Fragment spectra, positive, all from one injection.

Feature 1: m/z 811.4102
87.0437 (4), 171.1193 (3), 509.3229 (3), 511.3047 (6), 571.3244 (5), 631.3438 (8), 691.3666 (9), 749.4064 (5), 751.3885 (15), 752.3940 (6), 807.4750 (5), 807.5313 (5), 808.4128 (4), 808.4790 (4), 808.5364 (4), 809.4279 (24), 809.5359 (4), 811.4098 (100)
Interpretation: Ion formula probably C39H64NaO16+. This scan alone may not settle the call. Elutes at 391 s.
Peaks:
87.0437 = C4H7O2+
509.3229 = C30H46NaO5+
511.3047 = C29H44NaO6+
571.3244 = C31H48NaO8+
631.3438 = C33H52NaO10+
749.4064 = C38H62NaO13+ (loss of CH2O3)
811.4098 = C39H64NaO16+ (precursor)

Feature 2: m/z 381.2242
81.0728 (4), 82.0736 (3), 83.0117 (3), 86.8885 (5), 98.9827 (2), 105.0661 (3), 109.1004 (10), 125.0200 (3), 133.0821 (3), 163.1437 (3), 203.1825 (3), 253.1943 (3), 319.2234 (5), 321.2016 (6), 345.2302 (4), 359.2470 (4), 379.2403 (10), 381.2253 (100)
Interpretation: Ion formula probably C19H34NaO6+. This scan alone may not settle the call. Elutes at 392 s.

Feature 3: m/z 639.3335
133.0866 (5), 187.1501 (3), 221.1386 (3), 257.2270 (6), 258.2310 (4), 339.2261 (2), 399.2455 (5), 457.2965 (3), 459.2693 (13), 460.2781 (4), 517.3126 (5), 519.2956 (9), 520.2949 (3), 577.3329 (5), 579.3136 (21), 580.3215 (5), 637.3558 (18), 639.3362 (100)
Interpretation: Ion formula probably C31H52NaO12+. This scan alone may not settle the call. Elutes at 393 s.
Peaks:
133.0866 = C6H13O3+
221.1386 = C10H21O5+
257.2270 = C19H29+
457.2965 = C28H41O5+
459.2693 = C25H40NaO6+
460.2781 = C25H41NaO6+•
519.2956 = C29H43O8+
577.3329 = C30H50NaO9+ (loss of CH2O3)
579.3136 = C29H48NaO10+ (loss of C2H4O2)
639.3362 = C31H52NaO12+ (precursor)

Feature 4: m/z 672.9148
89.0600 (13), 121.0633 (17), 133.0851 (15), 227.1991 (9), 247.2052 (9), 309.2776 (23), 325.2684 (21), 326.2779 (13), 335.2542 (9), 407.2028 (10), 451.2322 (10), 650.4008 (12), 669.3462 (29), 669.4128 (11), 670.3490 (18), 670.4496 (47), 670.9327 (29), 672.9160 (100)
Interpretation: Low-mass fragments fit 89.0600 C4H9O2+. Often a marker: 89.0600 (polyethylene glycol unit); isomers are possible. Elutes at 393 s.

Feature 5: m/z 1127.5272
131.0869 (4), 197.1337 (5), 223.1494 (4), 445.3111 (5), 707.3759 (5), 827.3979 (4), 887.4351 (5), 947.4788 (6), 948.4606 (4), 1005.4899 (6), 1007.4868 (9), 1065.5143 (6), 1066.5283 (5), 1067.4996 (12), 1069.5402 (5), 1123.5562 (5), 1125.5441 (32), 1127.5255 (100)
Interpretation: Losses from the precursor: C2H4O2 to 1067.4996. Elutes at 394 s.

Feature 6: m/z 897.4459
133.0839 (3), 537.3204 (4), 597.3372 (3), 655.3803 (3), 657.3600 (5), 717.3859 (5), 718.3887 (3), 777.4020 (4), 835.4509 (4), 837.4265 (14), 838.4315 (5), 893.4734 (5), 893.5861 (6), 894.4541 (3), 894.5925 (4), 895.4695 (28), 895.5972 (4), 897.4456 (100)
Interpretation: Ion formula probably C43H70NaO18+. This scan alone may not settle the call. Elutes at 395 s.

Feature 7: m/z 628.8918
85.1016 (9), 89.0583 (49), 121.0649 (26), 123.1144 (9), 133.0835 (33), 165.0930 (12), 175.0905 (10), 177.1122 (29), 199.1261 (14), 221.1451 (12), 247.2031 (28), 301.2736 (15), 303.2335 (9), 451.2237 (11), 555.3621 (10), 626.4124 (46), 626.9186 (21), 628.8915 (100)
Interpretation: Low-mass fragments fit 121.0649 C8H9O+, 85.1016 C6H13+. Elutes at 395 s.

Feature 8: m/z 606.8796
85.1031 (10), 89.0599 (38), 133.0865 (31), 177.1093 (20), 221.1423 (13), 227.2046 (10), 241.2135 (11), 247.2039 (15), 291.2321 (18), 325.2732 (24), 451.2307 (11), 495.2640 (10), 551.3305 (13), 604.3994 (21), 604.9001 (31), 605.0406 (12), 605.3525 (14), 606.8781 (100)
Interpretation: Low-mass fragments fit 133.0865 C6H13O3+, 89.0599 C4H9O2+. Often a marker: 133.0865 (polyethylene glycol unit), 89.0599 (polyethylene glycol unit); isomers are possible. Elutes at 396 s.

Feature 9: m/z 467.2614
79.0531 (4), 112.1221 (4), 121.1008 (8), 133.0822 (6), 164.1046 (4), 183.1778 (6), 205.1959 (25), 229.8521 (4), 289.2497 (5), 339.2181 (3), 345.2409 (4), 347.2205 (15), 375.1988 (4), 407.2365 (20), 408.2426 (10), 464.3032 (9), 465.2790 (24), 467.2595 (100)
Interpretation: Ion formula probably C23H40NaO8+. Elutes at 397 s.

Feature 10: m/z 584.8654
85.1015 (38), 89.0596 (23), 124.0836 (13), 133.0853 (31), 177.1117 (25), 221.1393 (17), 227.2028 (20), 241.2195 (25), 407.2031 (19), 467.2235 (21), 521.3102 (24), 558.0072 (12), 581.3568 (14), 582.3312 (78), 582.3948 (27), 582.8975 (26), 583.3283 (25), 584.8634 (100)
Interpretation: Low-mass fragments fit 89.0596 C4H9O2+, 85.1015 C6H13+. Often a marker: 89.0596 (polyethylene glycol unit); isomers are possible. Elutes at 397 s.

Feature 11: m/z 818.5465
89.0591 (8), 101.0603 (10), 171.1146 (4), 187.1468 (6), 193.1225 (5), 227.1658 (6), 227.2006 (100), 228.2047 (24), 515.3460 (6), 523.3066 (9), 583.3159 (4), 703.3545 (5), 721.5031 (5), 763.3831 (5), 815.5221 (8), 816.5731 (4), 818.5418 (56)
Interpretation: Likely formula C39H76O16 ([M+NH4]+, ion C39H80NO16+). This scan alone may not settle the call. Elutes at 397 s.
Ranked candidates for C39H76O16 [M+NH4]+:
CCCCCCCCCCCC(=O)OCCOCCOCCOCCOCCOCCOCCOCCOCCOCCOCCOCCOCC(=O)OC, p=30%
CCCCCCCCCCCC(=O)OCCOCCOCCOCCOCCOCCOCCOCCOCCOCCOCCOCCOCCC(=O)O, p=18%
none of these, p=52%
Peaks:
89.0591 = C4H9O2+
101.0603 = C5H9O2+
187.1468 = C14H19+
193.1225 = C12H17O2+
227.2006 = C14H27O2+
818.5418 = C39H80NO16+ (precursor)

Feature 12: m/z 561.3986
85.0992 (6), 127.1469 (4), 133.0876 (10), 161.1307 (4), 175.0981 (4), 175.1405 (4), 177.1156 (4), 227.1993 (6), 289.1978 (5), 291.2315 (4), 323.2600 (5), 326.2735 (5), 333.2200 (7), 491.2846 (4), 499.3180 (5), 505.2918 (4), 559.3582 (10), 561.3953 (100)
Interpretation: Ion formula probably C28H58NaO9+. This scan alone may not settle the call. Elutes at 398 s.

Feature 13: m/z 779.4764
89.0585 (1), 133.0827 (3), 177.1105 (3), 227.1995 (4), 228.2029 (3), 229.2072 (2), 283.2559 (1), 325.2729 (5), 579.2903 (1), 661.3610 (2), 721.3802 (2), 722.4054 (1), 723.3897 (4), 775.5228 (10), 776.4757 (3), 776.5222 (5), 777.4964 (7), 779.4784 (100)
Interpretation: Low-mass fragments fit 89.0585 C4H9O2+. Elutes at 398 s.

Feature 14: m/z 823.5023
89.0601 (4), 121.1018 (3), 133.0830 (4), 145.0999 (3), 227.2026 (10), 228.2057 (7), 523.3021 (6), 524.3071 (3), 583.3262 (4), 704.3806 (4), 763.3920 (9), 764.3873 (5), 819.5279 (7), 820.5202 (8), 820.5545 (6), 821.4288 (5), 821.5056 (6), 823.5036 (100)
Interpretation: Ion formula probably C39H76NaO16+. Another ion of the same compound would help confirm this. Elutes at 398 s.

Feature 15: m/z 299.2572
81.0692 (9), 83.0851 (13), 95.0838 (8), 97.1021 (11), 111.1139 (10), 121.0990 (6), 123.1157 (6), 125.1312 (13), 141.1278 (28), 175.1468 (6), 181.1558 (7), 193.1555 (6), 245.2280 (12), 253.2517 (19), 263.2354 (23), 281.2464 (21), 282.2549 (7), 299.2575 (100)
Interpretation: Likely formula C18H34O3 ([M+H]+, ion C18H35O3+). Elutes at 399 s.
Ranked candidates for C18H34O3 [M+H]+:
10-Oxooctadecanoic acid, CCCCCCCCC(=O)CCCCCCCCC(=O)O, p=26%
FA 18:1+1O, CCCCCCCCC1OC1CCCCCCCC(=O)O, p=5%
none of these, p=69%
Peaks:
81.0692 = C6H9+
83.0851 = C6H11+
123.1157 = C9H15+
125.1312 = C9H17+
141.1278 = C9H17O+
253.2517 = C17H33O+ (loss of CH2O2)
263.2354 = C18H31O+ (loss of 2 H2O)
281.2464 = C18H33O2+ (loss of H2O)
299.2575 = C18H35O3+ (precursor)

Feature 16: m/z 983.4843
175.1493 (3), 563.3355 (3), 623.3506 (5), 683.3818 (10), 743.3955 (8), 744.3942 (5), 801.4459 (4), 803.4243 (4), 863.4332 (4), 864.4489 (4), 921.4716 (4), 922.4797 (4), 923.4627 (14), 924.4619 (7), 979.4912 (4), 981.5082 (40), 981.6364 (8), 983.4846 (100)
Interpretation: Ion formula probably C47H76NaO20+. This scan alone may not settle the call. Elutes at 399 s.
Peaks:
743.3955 = C39H60NaO12+
744.3942 = C37H60O15+•
863.4332 = C43H68NaO16+
921.4716 = C44H73O20+ (loss of C3H3Na)
924.4619 = C45H73NaO18+•
983.4846 = C47H76NaO20+ (precursor)

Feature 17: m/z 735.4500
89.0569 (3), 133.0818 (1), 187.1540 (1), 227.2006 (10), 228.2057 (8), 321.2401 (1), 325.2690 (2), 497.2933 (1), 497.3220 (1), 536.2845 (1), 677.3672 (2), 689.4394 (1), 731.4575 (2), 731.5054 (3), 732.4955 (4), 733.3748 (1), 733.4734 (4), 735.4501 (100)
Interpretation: Ion formula probably C35H68NaO14+. Another ion of the same compound would help confirm this. Elutes at 400 s.

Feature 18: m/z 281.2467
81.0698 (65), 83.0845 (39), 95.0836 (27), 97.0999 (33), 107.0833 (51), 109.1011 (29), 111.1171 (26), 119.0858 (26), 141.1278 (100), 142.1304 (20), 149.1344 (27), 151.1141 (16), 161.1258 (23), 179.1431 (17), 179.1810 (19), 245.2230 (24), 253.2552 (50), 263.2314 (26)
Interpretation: Ion formula C18H33O2+; adduct and structure open. This scan alone may not settle the call. Elutes at 400 s.

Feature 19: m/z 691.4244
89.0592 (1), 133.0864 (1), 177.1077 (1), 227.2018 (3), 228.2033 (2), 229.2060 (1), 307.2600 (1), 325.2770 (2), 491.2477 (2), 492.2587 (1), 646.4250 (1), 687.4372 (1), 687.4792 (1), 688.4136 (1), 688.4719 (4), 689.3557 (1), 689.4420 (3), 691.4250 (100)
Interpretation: Ion formula probably C33H64NaO13+. Another ion of the same compound would help confirm this. Elutes at 402 s.

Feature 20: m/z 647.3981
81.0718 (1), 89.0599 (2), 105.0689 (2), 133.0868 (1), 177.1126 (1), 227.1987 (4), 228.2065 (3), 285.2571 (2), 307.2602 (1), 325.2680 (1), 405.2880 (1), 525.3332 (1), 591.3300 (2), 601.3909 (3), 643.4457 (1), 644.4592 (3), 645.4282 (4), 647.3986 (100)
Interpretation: Losses from the precursor: CH2O2 to 601.3909. Low-mass fragments fit 105.0689 C8H9+, 89.0599 C4H9O2+. Often a marker: 89.0599 (polyethylene glycol unit); isomers are possible. Elutes at 402 s.

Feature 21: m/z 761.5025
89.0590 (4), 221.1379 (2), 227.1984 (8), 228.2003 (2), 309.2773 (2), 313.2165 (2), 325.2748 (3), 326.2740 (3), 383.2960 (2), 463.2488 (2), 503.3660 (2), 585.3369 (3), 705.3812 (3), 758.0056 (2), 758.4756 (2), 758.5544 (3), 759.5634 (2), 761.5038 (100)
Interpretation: Ion formula probably C40H73O13+. This scan alone may not settle the call. Elutes at 403 s.

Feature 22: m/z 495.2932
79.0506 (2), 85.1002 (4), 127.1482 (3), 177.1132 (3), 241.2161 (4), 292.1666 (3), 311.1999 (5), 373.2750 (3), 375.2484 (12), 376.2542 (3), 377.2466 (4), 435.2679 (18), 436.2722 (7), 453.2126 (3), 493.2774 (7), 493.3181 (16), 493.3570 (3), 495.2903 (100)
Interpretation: Ion formula probably C25H44NaO8+. Elutes at 403 s.

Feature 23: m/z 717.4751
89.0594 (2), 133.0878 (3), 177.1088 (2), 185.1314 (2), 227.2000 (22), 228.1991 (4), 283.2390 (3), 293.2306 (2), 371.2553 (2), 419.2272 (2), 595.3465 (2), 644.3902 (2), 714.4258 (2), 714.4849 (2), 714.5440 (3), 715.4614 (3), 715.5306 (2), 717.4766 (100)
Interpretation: Ion formula probably C38H69O12+. This scan alone may not settle the call. Elutes at 403 s.
Peaks:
89.0594 = C4H9O2+
185.1314 = C14H17+
227.2000 = C14H27O2+
293.2306 = C15H33O5+
371.2553 = C24H35O3+
419.2272 = C20H35O9+
717.4766 = C38H69O12+ (precursor)

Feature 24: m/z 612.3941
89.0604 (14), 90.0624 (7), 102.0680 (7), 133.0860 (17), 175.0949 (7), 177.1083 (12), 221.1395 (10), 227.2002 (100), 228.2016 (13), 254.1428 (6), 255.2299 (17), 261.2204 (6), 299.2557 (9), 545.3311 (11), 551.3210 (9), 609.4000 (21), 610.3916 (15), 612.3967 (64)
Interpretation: Low-mass fragments fit 133.0860 C6H13O3+, 89.0604 C4H9O2+. Often a marker: 133.0860 (polyethylene glycol unit); isomers are possible. Elutes at 404 s.

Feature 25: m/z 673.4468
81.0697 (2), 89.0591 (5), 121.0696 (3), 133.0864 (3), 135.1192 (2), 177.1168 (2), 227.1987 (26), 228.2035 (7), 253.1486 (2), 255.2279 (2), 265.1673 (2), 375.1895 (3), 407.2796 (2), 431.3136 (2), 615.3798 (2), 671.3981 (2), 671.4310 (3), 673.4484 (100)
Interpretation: Ion formula probably C36H65O11+. This scan alone may not settle the call. Elutes at 405 s.
Peaks:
81.0697 = C6H9+
89.0591 = C4H9O2+
133.0864 = C6H13O3+
227.1987 = C14H27O2+
407.2796 = C24H39O5+
673.4484 = C36H65O11+ (precursor)

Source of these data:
Organism or sample type: Homo sapiens
Instrument: maXis
Study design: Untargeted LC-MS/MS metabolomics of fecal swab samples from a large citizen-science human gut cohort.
Material: feces
Clinical group: healthy
Extract: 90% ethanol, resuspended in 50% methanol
Study: AmericanGut3K dataset
Repository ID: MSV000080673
